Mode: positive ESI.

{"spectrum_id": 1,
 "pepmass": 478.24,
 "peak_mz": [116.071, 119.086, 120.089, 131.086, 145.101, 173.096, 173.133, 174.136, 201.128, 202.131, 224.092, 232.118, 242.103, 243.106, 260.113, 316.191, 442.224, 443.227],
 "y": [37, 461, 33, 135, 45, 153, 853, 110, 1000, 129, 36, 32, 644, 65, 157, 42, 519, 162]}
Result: Small ions: 173.133 C13H17+, 131.086 C10H11+, 119.086 C9H11+. Formula: undetermined. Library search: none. Retention time: 28.1 min.

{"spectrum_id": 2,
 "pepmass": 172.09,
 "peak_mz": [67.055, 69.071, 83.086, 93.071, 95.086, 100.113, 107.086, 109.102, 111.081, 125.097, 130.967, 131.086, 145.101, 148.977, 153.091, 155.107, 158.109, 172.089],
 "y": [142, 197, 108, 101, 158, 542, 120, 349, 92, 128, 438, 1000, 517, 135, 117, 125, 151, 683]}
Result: Small ions: 131.086 C10H11+, 109.102 C8H13+, 107.086 C8H11+, 95.086 C7H11+, 93.071 C7H9+, 83.086 C6H11+, 69.071 C5H9+, 67.055 C5H7+. Formula: undetermined. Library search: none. Retention time: 28.1 min.

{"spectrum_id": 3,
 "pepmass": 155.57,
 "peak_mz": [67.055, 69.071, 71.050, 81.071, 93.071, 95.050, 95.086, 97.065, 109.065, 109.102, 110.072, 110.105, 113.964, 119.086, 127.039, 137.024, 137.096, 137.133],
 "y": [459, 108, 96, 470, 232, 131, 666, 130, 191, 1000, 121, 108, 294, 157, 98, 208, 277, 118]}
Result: Formula: undetermined. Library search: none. Retention time: 28.1 min.

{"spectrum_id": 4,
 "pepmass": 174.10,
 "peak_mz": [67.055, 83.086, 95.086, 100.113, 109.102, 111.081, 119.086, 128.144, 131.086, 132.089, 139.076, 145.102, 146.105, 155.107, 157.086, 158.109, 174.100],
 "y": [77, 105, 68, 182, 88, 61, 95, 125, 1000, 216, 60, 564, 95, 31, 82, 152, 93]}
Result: Small ions: 109.102 C8H13+, 100.113 C6H14N+, 95.086 C7H11+, 83.086 C6H11+, 67.055 C5H7+. Formula: undetermined. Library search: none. Retention time: 28.1 min.

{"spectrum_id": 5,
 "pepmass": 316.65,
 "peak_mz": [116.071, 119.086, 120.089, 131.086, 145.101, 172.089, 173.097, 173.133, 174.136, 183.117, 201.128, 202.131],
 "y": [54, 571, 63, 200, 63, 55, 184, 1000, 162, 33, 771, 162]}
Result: Small ions: 116.071 C5H10NO2+. Formula: undetermined. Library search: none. Retention time: 28.1 min.

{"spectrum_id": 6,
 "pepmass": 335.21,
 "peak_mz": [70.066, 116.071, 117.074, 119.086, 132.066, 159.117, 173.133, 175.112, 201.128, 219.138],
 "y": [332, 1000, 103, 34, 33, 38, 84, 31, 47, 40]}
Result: Small ions: 173.133 C13H17+, 116.071 C5H10NO2+, 70.066 C4H8N+. Formula: undetermined. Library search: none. Retention time: 28.1 min.

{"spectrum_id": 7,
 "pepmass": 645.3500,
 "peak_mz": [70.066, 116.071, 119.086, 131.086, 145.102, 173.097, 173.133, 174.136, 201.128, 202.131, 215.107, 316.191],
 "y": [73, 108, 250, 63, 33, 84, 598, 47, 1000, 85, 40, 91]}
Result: Small ions: 173.133 C13H17+, 131.086 C10H11+, 119.086 C9H11+, 116.071 C5H10NO2+, 70.066 C4H8N+. Formula: undetermined. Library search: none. Retention time: 28.2 min.

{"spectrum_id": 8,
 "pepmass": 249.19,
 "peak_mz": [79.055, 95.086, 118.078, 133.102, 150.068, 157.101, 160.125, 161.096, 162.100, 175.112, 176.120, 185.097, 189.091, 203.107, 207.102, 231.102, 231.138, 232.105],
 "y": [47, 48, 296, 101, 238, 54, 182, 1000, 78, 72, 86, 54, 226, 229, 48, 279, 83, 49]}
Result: Formula: undetermined. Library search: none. Retention time: 28.2 min.

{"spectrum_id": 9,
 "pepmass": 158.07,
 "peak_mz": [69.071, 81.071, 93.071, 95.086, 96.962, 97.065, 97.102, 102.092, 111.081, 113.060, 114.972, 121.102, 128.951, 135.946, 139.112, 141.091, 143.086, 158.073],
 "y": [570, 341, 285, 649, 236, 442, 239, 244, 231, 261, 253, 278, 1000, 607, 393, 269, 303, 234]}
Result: Small ions: 113.060 C6H9O2+, 97.065 C6H9O+, 95.086 C7H11+, 93.071 C7H9+, 81.071 C6H9+. Formula: undetermined. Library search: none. Retention time: 28.2 min.

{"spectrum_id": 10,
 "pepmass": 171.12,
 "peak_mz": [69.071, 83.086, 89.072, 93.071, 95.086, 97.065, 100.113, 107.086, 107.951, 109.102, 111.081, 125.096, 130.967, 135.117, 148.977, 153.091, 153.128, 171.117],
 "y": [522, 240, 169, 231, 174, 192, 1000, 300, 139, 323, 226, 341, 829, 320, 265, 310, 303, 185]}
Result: Small ions: 109.102 C8H13+, 95.086 C7H11+, 83.086 C6H11+, 69.071 C5H9+. Formula: undetermined. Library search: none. Retention time: 28.2 min.

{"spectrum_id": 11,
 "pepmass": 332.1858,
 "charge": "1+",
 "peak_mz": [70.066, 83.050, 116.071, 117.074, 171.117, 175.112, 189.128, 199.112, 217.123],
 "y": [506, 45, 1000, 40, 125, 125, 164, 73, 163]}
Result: Small ions: 171.117 C13H15+, 116.071 C5H10NO2+, 70.066 C4H8N+. Formula: undetermined. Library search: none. Retention time: 28.2 min.

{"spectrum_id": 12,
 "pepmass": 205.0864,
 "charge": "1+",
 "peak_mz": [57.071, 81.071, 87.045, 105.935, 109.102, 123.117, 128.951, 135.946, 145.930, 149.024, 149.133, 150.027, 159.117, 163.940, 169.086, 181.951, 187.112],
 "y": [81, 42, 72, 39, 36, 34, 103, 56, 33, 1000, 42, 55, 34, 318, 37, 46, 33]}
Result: Small ions: 87.045 C4H7O2+, 57.071 C4H9+. Formula: undetermined. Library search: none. Retention time: 28.2 min.

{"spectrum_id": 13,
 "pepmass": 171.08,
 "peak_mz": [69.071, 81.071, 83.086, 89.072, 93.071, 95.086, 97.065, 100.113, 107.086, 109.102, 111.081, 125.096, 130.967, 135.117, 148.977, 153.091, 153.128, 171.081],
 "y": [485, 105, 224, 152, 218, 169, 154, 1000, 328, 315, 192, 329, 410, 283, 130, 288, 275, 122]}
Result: Small ions: 109.102 C8H13+, 107.086 C8H11+, 97.065 C6H9O+, 95.086 C7H11+, 93.071 C7H9+, 83.086 C6H11+, 81.071 C6H9+, 69.071 C5H9+. Formula: undetermined. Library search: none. Retention time: 28.2 min.

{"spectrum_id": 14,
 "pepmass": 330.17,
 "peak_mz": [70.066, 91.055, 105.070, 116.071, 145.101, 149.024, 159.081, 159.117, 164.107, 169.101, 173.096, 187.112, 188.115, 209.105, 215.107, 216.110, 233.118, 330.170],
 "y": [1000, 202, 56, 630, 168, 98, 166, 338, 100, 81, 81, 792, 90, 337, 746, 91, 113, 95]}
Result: Small ions: 169.101 C13H13+, 159.117 C12H15+, 145.101 C11H13+, 116.071 C5H10NO2+, 105.070 C8H9+, 91.055 C7H7+, 70.066 C4H8N+. Formula: undetermined. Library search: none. Retention time: 28.2 min.

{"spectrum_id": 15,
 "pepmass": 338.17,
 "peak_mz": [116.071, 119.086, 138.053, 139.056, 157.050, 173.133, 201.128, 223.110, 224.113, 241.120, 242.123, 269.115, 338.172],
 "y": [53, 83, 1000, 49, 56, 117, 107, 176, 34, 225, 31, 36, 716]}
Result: Small ions: 173.133 C13H17+, 119.086 C9H11+, 116.071 C5H10NO2+. Formula: undetermined. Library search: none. Retention time: 28.2 min.

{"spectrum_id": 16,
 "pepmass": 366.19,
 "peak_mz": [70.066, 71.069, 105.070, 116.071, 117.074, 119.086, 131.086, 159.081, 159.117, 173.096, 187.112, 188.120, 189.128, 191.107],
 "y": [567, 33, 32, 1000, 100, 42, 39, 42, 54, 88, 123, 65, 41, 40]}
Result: Small ions: 159.117 C12H15+, 116.071 C5H10NO2+, 70.066 C4H8N+. Formula: undetermined. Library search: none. Retention time: 28.3 min.

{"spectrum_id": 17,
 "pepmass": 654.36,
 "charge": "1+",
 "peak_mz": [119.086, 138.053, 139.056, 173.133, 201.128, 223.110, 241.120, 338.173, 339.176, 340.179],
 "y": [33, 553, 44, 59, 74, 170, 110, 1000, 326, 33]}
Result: Best ion formula, uncertain: C38H50N2NaO6+. What was isolated is the M+1 isotope of that ion. Estimated probability 0.57. Retention time: 28.3 min.

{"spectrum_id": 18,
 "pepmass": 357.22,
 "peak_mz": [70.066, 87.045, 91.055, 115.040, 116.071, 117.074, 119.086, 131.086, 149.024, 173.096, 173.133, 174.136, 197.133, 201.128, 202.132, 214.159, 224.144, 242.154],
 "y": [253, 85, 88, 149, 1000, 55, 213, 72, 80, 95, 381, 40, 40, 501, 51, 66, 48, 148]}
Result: Small ions: 173.133 C13H17+, 131.086 C10H11+, 119.086 C9H11+, 116.071 C5H10NO2+, 115.040 C5H7O3+, 91.055 C7H7+, 87.045 C4H7O2+, 70.066 C4H8N+. Formula: undetermined. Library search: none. Retention time: 28.3 min.

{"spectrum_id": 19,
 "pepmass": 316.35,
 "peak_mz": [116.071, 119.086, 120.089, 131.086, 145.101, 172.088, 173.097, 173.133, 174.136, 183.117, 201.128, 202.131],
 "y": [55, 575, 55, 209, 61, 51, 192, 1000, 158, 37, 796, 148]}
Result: Small ions: 116.071 C5H10NO2+. Formula: undetermined. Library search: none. Retention time: 28.3 min.

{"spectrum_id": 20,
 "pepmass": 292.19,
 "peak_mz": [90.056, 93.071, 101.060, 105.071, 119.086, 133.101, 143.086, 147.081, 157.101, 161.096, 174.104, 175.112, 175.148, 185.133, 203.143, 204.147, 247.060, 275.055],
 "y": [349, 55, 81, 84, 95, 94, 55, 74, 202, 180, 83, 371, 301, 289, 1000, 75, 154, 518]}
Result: Small ions: 157.101 C12H13+, 143.086 C11H11+, 133.101 C10H13+, 119.086 C9H11+, 105.071 C8H9+, 101.060 C5H9O2+, 93.071 C7H9+, 90.056 C3H8NO2+. Formula: undetermined. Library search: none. Retention time: 28.3 min.

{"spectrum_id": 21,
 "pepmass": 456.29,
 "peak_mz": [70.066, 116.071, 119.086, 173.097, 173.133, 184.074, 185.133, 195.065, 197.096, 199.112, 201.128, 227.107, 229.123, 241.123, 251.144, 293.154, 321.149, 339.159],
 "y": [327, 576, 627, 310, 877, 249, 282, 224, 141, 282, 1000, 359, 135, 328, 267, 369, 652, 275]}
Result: Small ions: 173.133 C13H17+, 119.086 C9H11+, 116.071 C5H10NO2+, 70.066 C4H8N+. Formula: undetermined. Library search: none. Retention time: 28.3 min.

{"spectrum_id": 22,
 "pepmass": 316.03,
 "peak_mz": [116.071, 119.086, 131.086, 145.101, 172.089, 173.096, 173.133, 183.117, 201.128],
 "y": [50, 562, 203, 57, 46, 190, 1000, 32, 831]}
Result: Formula: undetermined. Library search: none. Retention time: 28.3 min.

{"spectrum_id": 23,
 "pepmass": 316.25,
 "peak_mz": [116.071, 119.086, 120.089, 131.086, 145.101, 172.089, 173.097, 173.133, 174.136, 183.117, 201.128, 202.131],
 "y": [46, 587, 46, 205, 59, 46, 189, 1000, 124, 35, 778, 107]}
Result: Formula: undetermined. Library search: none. Retention time: 28.3 min.

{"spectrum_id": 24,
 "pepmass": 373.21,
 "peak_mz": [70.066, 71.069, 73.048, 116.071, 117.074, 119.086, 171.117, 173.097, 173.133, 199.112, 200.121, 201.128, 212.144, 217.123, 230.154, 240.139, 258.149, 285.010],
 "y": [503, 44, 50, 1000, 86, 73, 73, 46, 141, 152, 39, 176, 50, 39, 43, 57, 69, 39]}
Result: Small ions: 173.133 C13H17+, 171.117 C13H15+, 119.086 C9H11+, 116.071 C5H10NO2+, 70.066 C4H8N+. Formula: undetermined. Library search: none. Retention time: 28.4 min.

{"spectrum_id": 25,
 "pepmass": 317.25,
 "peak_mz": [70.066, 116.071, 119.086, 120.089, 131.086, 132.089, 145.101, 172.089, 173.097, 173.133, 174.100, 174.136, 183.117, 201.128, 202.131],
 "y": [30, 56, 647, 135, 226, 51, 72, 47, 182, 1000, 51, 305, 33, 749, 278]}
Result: Small ions: 116.071 C5H10NO2+. Formula: undetermined. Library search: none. Retention time: 28.4 min.

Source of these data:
Organism: Aspergillus aculeatus
MS platform: Q Exactive
Dataset: FAC-MS A terreus
Accession: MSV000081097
